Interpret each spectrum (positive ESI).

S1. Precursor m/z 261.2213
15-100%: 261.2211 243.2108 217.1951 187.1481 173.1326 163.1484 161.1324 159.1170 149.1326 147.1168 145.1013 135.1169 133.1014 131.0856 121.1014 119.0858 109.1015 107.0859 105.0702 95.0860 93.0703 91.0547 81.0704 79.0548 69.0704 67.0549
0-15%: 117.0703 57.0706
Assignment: Tentatively the lipid FA 18:3 (C18H30O2, [M+H-H2O]+). Eluted at 697 s.
Peaks:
- 57.0706: C4H9+
- 67.0549: C5H7+ (C13H22O lost)
- 69.0704: C5H9+ (C13H20O lost)
- 79.0548: C6H7+ (C12H22O lost)
- 81.0704: C6H9+ (C12H20O lost)
- 91.0547: C7H7+ (C11H22O lost)
- 93.0703: C7H9+ (C11H20O lost)
- 95.0860: C7H11+ (C11H18O lost)
- 105.0702: C8H9+ (C10H20O lost)
- 107.0859: C8H11+ (C10H18O lost)
- 109.1015: C8H13+ (C10H16O lost)
- 117.0703: C9H9+ (C9H20O lost)
- 119.0858: C9H11+ (C9H18O lost)
- 121.1014: C9H13+ (C9H16O lost)
- 131.0856: C10H11+ (C8H18O lost)
- 133.1014: C10H13+ (C8H16O lost)
- 135.1169: C10H15+ (C8H14O lost)
- 145.1013: C11H13+ (C7H16O lost)
- 147.1168: C11H15+ (C7H14O lost)
- 149.1326: C11H17+ (C7H12O lost)
- 159.1170: C12H15+ (C6H14O lost)
- 161.1324: C12H17+ (C6H12O lost)
- 163.1484: C12H19+ (C6H10O lost)
- 173.1326: C13H17+ (C5H12O lost)
- 187.1481: C14H19+ (C4H10O lost)
- 217.1951: C16H25+ (C2H4O lost)
- 243.2108: C18H27+ (H2O lost)
- 261.2211: C18H29O+ (precursor)

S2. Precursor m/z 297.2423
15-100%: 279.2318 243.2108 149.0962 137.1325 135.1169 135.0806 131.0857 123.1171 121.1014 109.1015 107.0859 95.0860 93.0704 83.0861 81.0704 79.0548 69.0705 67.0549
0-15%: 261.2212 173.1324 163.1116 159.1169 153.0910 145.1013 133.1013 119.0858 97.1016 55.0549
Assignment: Tentatively the lipid FA 18:1;O2 (C18H34O4, [M+H-H2O]+). Eluted at 702 s.
Peaks:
- 55.0549: C4H7+
- 67.0549: C5H7+
- 69.0705: C5H9+
- 79.0548: C6H7+
- 81.0704: C6H9+
- 83.0861: C6H11+
- 93.0704: C7H9+
- 95.0860: C7H11+
- 97.1016: C7H13+
- 107.0859: C8H11+ (C10H22O3 lost)
- 109.1015: C8H13+ (C10H20O3 lost)
- 119.0858: C9H11+ (C9H22O3 lost)
- 121.1014: C9H13+ (C9H20O3 lost)
- 123.1171: C9H15+ (C9H18O3 lost)
- 131.0857: C10H11+ (C8H22O3 lost)
- 133.1013: C10H13+ (C8H20O3 lost)
- 135.0806: C9H11O+ (C9H22O2 lost)
- 135.1169: C10H15+ (C8H18O3 lost)
- 137.1325: C10H17+ (C8H16O3 lost)
- 145.1013: C11H13+ (C7H20O3 lost)
- 149.0962: C10H13O+ (C8H20O2 lost)
- 153.0910: C9H13O2+ (C9H20O lost)
- 159.1169: C12H15+ (C6H18O3 lost)
- 163.1116: C11H15O+ (C7H18O2 lost)
- 243.2108: C18H27+ (3 H2O lost)
- 261.2212: C18H29O+ (2 H2O lost)
- 279.2318: C18H31O2+ (H2O lost)

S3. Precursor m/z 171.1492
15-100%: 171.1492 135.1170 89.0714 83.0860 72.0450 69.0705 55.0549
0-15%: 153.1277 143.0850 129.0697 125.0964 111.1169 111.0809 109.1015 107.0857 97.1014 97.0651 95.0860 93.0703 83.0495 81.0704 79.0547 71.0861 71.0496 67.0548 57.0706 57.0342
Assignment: Tentatively 3-Cyclohexyl-1,1-dimethylurea, CN(C)C(=O)NC1CCCCC1 or a related isomer (C9H18N2O, [M+H]+). Eluted at 705 s.
Peaks:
- 55.0549: C4H7+ (C5H12N2O lost)
- 57.0342: C3H5O+ (C6H14N2 lost)
- 57.0706: C4H9+ (C5H10N2O lost)
- 67.0548: C5H7+ (C4H12N2O lost)
- 69.0705: C5H9+ (C4H10N2O lost)
- 71.0861: C5H11+ (C4H8N2O lost)
- 72.0450: C3H6NO+ (C6H13N lost)
- 79.0547: C6H7+ (C3H12N2O lost)
- 81.0704: C6H9+ (C3H10N2O lost)
- 83.0860: C6H11+ (C3H8N2O lost)
- 89.0714: C3H9N2O+ (C6H10 lost)
- 93.0703: C7H9+ (C2H10N2O lost)
- 95.0860: C7H11+ (C2H8N2O lost)
- 97.0651: C6H9O+ (C3H10N2 lost)
- 97.1014: C7H13+ (C2H6N2O lost)
- 107.0857: C8H11+ (CH8N2O lost)
- 109.1015: C8H13+ (CH6N2O lost)
- 111.0809: C7H11O+ (C2H8N2 lost)
- 111.1169: C8H15+ (CH4N2O lost)
- 171.1492: C9H19N2O+ (precursor)
Candidates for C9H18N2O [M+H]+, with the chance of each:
- 29% 3-Cyclohexyl-1,1-dimethylurea, CN(C)C(=O)NC1CCCCC1
- 71% something else

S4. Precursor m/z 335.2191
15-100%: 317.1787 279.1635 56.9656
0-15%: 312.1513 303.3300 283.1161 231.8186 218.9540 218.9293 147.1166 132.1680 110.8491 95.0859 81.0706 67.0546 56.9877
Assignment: Small ions: 95.0859 C7H11+, 81.0706 C6H9+, 67.0546 C5H7+. No formula scored well. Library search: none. Eluted at 707 s.

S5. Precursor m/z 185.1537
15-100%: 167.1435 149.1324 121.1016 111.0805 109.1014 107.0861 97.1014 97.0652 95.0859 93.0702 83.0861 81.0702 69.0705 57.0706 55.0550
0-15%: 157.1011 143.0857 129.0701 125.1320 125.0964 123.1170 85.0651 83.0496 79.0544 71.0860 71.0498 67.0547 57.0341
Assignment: [M+H]+ of C11H20O2; probably delta-Undecalactone, CCCCCCC1CCCC(=O)O1 or a near isomer. Eluted at 714 s.
Peaks:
- 55.0550: C4H7+ (C7H14O2 lost)
- 57.0341: C3H5O+ (C8H16O lost)
- 57.0706: C4H9+ (C7H12O2 lost)
- 67.0547: C5H7+ (C6H14O2 lost)
- 69.0705: C5H9+ (C6H12O2 lost)
- 71.0498: C4H7O+ (C7H14O lost)
- 71.0860: C5H11+ (C6H10O2 lost)
- 79.0544: C6H7+ (C5H14O2 lost)
- 81.0702: C6H9+ (C5H12O2 lost)
- 83.0496: C5H7O+ (C6H14O lost)
- 83.0861: C6H11+ (C5H10O2 lost)
- 85.0651: C5H9O+ (C6H12O lost)
- 93.0702: C7H9+ (C4H12O2 lost)
- 95.0859: C7H11+ (C4H10O2 lost)
- 97.0652: C6H9O+ (C5H12O lost)
- 97.1014: C7H13+ (C4H8O2 lost)
- 107.0861: C8H11+ (C3H10O2 lost)
- 109.1014: C8H13+ (C3H8O2 lost)
- 111.0805: C7H11O+ (C4H10O lost)
- 121.1016: C9H13+ (C2H8O2 lost)
- 123.1170: C9H15+ (C2H6O2 lost)
- 125.0964: C8H13O+ (C3H8O lost)
- 125.1320: C9H17+ (C2H4O2 lost)
- 149.1324: C11H17+ (2 H2O lost)
- 167.1435: C11H19O+ (H2O lost)
Candidates, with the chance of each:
- 31% delta-Undecalactone, CCCCCCC1CCCC(=O)O1 as [M+H]+
- 6% 11-hydroxyundecanoic acid, O=C(O)CCCCCCCCCCO as [M+H-H2O]+
- 4% CCCCCCC1(C)CCC(=O)O1 as [M+H]+
- 59% something else

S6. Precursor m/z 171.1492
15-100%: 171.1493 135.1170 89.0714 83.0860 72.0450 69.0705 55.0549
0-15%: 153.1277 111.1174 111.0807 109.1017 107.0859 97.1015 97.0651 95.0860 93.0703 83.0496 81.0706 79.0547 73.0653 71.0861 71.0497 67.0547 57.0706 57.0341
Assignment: Tentatively 3-Cyclohexyl-1,1-dimethylurea, CN(C)C(=O)NC1CCCCC1 or a related isomer (C9H18N2O, [M+H]+). Eluted at 718 s.
Peaks:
- 55.0549: C4H7+ (C5H12N2O lost)
- 57.0706: C4H9+ (C5H10N2O lost)
- 67.0547: C5H7+ (C4H12N2O lost)
- 69.0705: C5H9+ (C4H10N2O lost)
- 72.0450: C3H6NO+ (C6H13N lost)
- 79.0547: C6H7+ (C3H12N2O lost)
- 81.0706: C6H9+ (C3H10N2O lost)
- 83.0860: C6H11+ (C3H8N2O lost)
- 89.0714: C3H9N2O+ (C6H10 lost)
- 93.0703: C7H9+ (C2H10N2O lost)
- 95.0860: C7H11+ (C2H8N2O lost)
- 97.0651: C6H9O+ (C3H10N2 lost)
- 97.1015: C7H13+ (C2H6N2O lost)
- 107.0859: C8H11+ (CH8N2O lost)
- 109.1017: C8H13+ (CH6N2O lost)
- 111.0807: C7H11O+ (C2H8N2 lost)
- 111.1174: C8H15+ (CH4N2O lost)
- 171.1493: C9H19N2O+ (precursor)
Candidates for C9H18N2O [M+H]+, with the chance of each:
- 30% 3-Cyclohexyl-1,1-dimethylurea, CN(C)C(=O)NC1CCCCC1
- 70% something else

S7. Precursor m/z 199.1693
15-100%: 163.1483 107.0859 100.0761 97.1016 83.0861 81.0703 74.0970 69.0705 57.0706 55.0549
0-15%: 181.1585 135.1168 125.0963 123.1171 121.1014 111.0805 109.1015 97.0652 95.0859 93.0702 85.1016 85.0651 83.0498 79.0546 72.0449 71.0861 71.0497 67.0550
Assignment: C12H23O2+; most likely C12H22O2 as [M+H]+. No structure assigned. Eluted at 718 s.
Peaks:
- 55.0549: C4H7+ (C8H16O2 lost)
- 57.0706: C4H9+ (C8H14O2 lost)
- 67.0550: C5H7+ (C7H16O2 lost)
- 69.0705: C5H9+ (C7H14O2 lost)
- 71.0497: C4H7O+ (C8H16O lost)
- 71.0861: C5H11+ (C7H12O2 lost)
- 79.0546: C6H7+ (C6H16O2 lost)
- 81.0703: C6H9+ (C6H14O2 lost)
- 83.0861: C6H11+ (C6H12O2 lost)
- 85.0651: C5H9O+ (C7H14O lost)
- 93.0702: C7H9+ (C5H14O2 lost)
- 95.0859: C7H11+ (C5H12O2 lost)
- 97.0652: C6H9O+ (C6H14O lost)
- 97.1016: C7H13+ (C5H10O2 lost)
- 107.0859: C8H11+ (C4H12O2 lost)
- 109.1015: C8H13+ (C4H10O2 lost)
- 111.0805: C7H11O+ (C5H12O lost)
- 121.1014: C9H13+ (C3H10O2 lost)
- 125.0963: C8H13O+ (C4H10O lost)
- 163.1483: C12H19+ (2 H2O lost)
- 181.1585: C12H21O+ (H2O lost)

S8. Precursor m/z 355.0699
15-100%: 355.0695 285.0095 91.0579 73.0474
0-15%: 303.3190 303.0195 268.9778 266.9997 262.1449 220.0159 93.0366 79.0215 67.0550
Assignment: Reads as siloxane background ion. Eluted at 722 s.

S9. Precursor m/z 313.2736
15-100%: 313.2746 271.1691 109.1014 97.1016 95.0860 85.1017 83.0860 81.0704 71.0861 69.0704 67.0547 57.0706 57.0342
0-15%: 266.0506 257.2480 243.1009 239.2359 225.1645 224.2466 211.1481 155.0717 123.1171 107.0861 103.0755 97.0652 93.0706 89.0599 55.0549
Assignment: Likely the lipid MG 16:0 (C19H38O4, [M+H-H2O]+). Eluted at 722 s.
Peaks:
- 55.0549: C4H7+
- 57.0342: C3H5O+
- 57.0706: C4H9+
- 67.0547: C5H7+
- 69.0704: C5H9+
- 71.0861: C5H11+
- 81.0704: C6H9+
- 83.0860: C6H11+
- 85.1017: C6H13+
- 93.0706: C7H9+
- 95.0860: C7H11+
- 97.0652: C6H9O+
- 97.1016: C7H13+
- 103.0755: C5H11O2+
- 107.0861: C8H11+
- 109.1014: C8H13+
- 123.1171: C9H15+ (C10H22O3 lost)
- 257.2480: C16H33O2+ (C3H4O lost)
- 313.2746: C19H37O3+ (precursor)

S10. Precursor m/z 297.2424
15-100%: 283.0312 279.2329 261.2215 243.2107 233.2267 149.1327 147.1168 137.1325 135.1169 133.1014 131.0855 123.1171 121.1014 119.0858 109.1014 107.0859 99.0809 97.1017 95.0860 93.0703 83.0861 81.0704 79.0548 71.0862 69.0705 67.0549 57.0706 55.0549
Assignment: Tentatively the lipid FA 18:1;O2 (C18H34O4, [M+H-H2O]+). Eluted at 723 s.
Peaks:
- 55.0549: C4H7+
- 57.0706: C4H9+
- 67.0549: C5H7+
- 69.0705: C5H9+
- 71.0862: C5H11+
- 79.0548: C6H7+
- 81.0704: C6H9+
- 83.0861: C6H11+
- 93.0703: C7H9+
- 95.0860: C7H11+
- 97.1017: C7H13+
- 99.0809: C6H11O+ (C12H22O2 lost)
- 107.0859: C8H11+ (C10H22O3 lost)
- 109.1014: C8H13+ (C10H20O3 lost)
- 119.0858: C9H11+ (C9H22O3 lost)
- 121.1014: C9H13+ (C9H20O3 lost)
- 123.1171: C9H15+ (C9H18O3 lost)
- 131.0855: C10H11+ (C8H22O3 lost)
- 133.1014: C10H13+ (C8H20O3 lost)
- 135.1169: C10H15+ (C8H18O3 lost)
- 137.1325: C10H17+ (C8H16O3 lost)
- 147.1168: C11H15+ (C7H18O3 lost)
- 149.1327: C11H17+ (C7H16O3 lost)
- 233.2267: C17H29+ (CH2O2 + H2O lost)
- 243.2107: C18H27+ (3 H2O lost)
- 261.2215: C18H29O+ (2 H2O lost)
- 279.2329: C18H31O2+ (H2O lost)

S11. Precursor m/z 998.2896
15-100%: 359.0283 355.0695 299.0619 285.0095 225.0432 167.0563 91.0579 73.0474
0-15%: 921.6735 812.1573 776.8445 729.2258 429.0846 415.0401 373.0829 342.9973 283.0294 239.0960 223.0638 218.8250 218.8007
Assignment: Reads as siloxane background ion. Eluted at 724 s.

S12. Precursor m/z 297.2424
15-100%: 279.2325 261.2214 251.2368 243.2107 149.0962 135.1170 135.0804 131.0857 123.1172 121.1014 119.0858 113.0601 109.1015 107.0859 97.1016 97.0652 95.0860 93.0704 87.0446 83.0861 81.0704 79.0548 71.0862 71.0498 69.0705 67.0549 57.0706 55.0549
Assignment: Tentatively the lipid FA 18:1;O2 (C18H34O4, [M+H-H2O]+). Eluted at 729 s.
Peaks:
- 55.0549: C4H7+
- 57.0706: C4H9+
- 67.0549: C5H7+
- 69.0705: C5H9+
- 71.0498: C4H7O+
- 71.0862: C5H11+
- 79.0548: C6H7+
- 81.0704: C6H9+
- 83.0861: C6H11+
- 87.0446: C4H7O2+
- 93.0704: C7H9+
- 95.0860: C7H11+
- 97.0652: C6H9O+
- 97.1016: C7H13+
- 107.0859: C8H11+ (C10H22O3 lost)
- 109.1015: C8H13+ (C10H20O3 lost)
- 113.0601: C6H9O2+ (C12H24O lost)
- 119.0858: C9H11+ (C9H22O3 lost)
- 121.1014: C9H13+ (C9H20O3 lost)
- 123.1172: C9H15+ (C9H18O3 lost)
- 131.0857: C10H11+ (C8H22O3 lost)
- 135.0804: C9H11O+ (C9H22O2 lost)
- 135.1170: C10H15+ (C8H18O3 lost)
- 149.0962: C10H13O+ (C8H20O2 lost)
- 243.2107: C18H27+ (3 H2O lost)
- 251.2368: C17H31O+ (CH2O2 lost)
- 261.2214: C18H29O+ (2 H2O lost)
- 279.2325: C18H31O2+ (H2O lost)

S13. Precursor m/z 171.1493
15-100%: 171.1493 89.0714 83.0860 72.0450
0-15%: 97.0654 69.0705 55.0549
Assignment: C9H19N2O+; most likely C9H18N2O as [M+H]+. No structure assigned. Eluted at 730 s.
Peaks:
- 55.0549: C4H7+ (C5H12N2O lost)
- 69.0705: C5H9+ (C4H10N2O lost)
- 72.0450: C3H6NO+ (C6H13N lost)
- 83.0860: C6H11+ (C3H8N2O lost)
- 89.0714: C3H9N2O+ (C6H10 lost)
- 171.1493: C9H19N2O+ (precursor)
Candidates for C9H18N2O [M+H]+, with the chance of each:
- 28% 3-Cyclohexyl-1,1-dimethylurea, CN(C)C(=O)NC1CCCCC1
- 72% something else

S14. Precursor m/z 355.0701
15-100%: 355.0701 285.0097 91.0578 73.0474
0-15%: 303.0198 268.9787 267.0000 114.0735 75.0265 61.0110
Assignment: Reads as siloxane background ion. Eluted at 730 s.

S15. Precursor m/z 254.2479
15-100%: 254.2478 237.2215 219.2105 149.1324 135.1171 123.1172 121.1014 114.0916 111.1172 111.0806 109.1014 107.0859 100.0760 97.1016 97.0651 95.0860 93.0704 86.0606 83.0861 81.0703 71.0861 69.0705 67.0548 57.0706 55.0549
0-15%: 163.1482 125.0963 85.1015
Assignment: C16H32NO+; most likely C16H31NO as [M+H]+. No structure assigned. Eluted at 732 s.
Peaks:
- 55.0549: C4H7+ (C12H25NO lost)
- 57.0706: C4H9+ (C12H23NO lost)
- 67.0548: C5H7+ (C11H25NO lost)
- 69.0705: C5H9+ (C11H23NO lost)
- 71.0861: C5H11+ (C11H21NO lost)
- 81.0703: C6H9+ (C10H23NO lost)
- 83.0861: C6H11+ (C10H21NO lost)
- 85.1015: C6H13+ (C10H19NO lost)
- 86.0606: C4H8NO+ (C12H24 lost)
- 93.0704: C7H9+ (C9H23NO lost)
- 95.0860: C7H11+ (C9H21NO lost)
- 97.0651: C6H9O+ (C10H23N lost)
- 97.1016: C7H13+ (C9H19NO lost)
- 100.0760: C5H10NO+ (C11H22 lost)
- 107.0859: C8H11+ (C8H21NO lost)
- 109.1014: C8H13+ (C8H19NO lost)
- 111.0806: C7H11O+ (C9H21N lost)
- 111.1172: C8H15+ (C8H17NO lost)
- 114.0916: C6H12NO+ (C10H20 lost)
- 121.1014: C9H13+ (C7H19NO lost)
- 123.1172: C9H15+ (C7H17NO lost)
- 125.0963: C8H13O+ (C8H19N lost)
- 135.1171: C10H15+ (C6H17NO lost)
- 219.2105: C16H27+ (H2O + NH3 lost)
- 237.2215: C16H29O+ (NH3 lost)
- 254.2478: C16H32NO+ (precursor)

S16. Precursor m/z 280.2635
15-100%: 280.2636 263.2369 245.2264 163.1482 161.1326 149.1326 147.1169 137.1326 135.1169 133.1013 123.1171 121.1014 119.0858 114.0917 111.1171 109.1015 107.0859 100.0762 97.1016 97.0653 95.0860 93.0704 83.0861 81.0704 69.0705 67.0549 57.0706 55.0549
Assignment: Tentatively the lipid FA 18:2 amide (C18H33NO, [M+H]+). Eluted at 732 s.
Peaks:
- 55.0549: C4H7+
- 57.0706: C4H9+
- 67.0549: C5H7+
- 69.0705: C5H9+
- 81.0704: C6H9+ (C12H25NO lost)
- 83.0861: C6H11+ (C12H23NO lost)
- 93.0704: C7H9+ (C11H25NO lost)
- 95.0860: C7H11+ (C11H23NO lost)
- 97.0653: C6H9O+ (C12H25N lost)
- 97.1016: C7H13+ (C11H21NO lost)
- 100.0762: C5H10NO+ (C13H24 lost)
- 107.0859: C8H11+ (C10H23NO lost)
- 109.1015: C8H13+ (C10H21NO lost)
- 111.1171: C8H15+ (C10H19NO lost)
- 114.0917: C6H12NO+ (C12H22 lost)
- 119.0858: C9H11+ (C9H23NO lost)
- 121.1014: C9H13+ (C9H21NO lost)
- 123.1171: C9H15+ (C9H19NO lost)
- 133.1013: C10H13+ (C8H21NO lost)
- 135.1169: C10H15+ (C8H19NO lost)
- 137.1326: C10H17+ (C8H17NO lost)
- 147.1169: C11H15+ (C7H19NO lost)
- 149.1326: C11H17+ (C7H17NO lost)
- 163.1482: C12H19+ (C6H15NO lost)
- 245.2264: C18H29+ (H2O + NH3 lost)
- 263.2369: C18H31O+ (NH3 lost)
- 280.2636: C18H34NO+ (precursor)

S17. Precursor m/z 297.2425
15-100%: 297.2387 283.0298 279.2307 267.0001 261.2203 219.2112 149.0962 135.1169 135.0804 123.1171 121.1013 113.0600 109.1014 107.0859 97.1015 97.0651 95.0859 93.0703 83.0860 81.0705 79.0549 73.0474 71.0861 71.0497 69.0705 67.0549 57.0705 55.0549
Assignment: Tentatively the lipid FA 18:1;O2 (C18H34O4, [M+H-H2O]+). Eluted at 734 s.
Peaks:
- 55.0549: C4H7+
- 57.0705: C4H9+
- 67.0549: C5H7+
- 69.0705: C5H9+
- 71.0497: C4H7O+
- 71.0861: C5H11+
- 79.0549: C6H7+
- 81.0705: C6H9+
- 83.0860: C6H11+
- 93.0703: C7H9+
- 95.0859: C7H11+
- 97.0651: C6H9O+
- 97.1015: C7H13+
- 107.0859: C8H11+ (C10H22O3 lost)
- 109.1014: C8H13+ (C10H20O3 lost)
- 113.0600: C6H9O2+ (C12H24O lost)
- 121.1013: C9H13+ (C9H20O3 lost)
- 123.1171: C9H15+ (C9H18O3 lost)
- 135.0804: C9H11O+ (C9H22O2 lost)
- 135.1169: C10H15+ (C8H18O3 lost)
- 149.0962: C10H13O+ (C8H20O2 lost)
- 219.2112: C16H27+ (C2H6O3 lost)

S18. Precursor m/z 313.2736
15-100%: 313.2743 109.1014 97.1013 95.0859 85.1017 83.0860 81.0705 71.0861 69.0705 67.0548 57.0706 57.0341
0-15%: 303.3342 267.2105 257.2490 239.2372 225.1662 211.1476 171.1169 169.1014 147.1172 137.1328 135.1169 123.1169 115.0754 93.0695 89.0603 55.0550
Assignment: Likely the lipid MG 16:0 (C19H38O4, [M+H-H2O]+). Eluted at 734 s.
Peaks:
- 55.0550: C4H7+
- 57.0341: C3H5O+
- 57.0706: C4H9+
- 67.0548: C5H7+
- 69.0705: C5H9+
- 71.0861: C5H11+
- 81.0705: C6H9+
- 83.0860: C6H11+
- 85.1017: C6H13+
- 95.0859: C7H11+
- 97.1013: C7H13+
- 109.1014: C8H13+
- 123.1169: C9H15+ (C10H22O3 lost)
- 135.1169: C10H15+ (C9H22O3 lost)
- 137.1328: C10H17+ (C9H20O3 lost)
- 147.1172: C11H15+ (C8H22O3 lost)
- 239.2372: C16H31O+ (C3H6O2 lost)
- 257.2490: C16H33O2+ (C3H4O lost)
- 313.2743: C19H37O3+ (precursor)

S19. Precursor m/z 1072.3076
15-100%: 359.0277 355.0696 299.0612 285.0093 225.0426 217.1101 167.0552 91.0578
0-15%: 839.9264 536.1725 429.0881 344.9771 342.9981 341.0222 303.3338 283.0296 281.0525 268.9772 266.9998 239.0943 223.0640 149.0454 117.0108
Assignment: Reads as siloxane background ion. Eluted at 735 s.

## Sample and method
Organism or sample type: Phormidium molle SAG 26.99
Instrument: Q Exactive HF
Sample: method: C18 reverse phase, positive ESI, Q Exactive HF; material: culture supernatant (SPE); extract: solid-phase extraction of supernatant
Title: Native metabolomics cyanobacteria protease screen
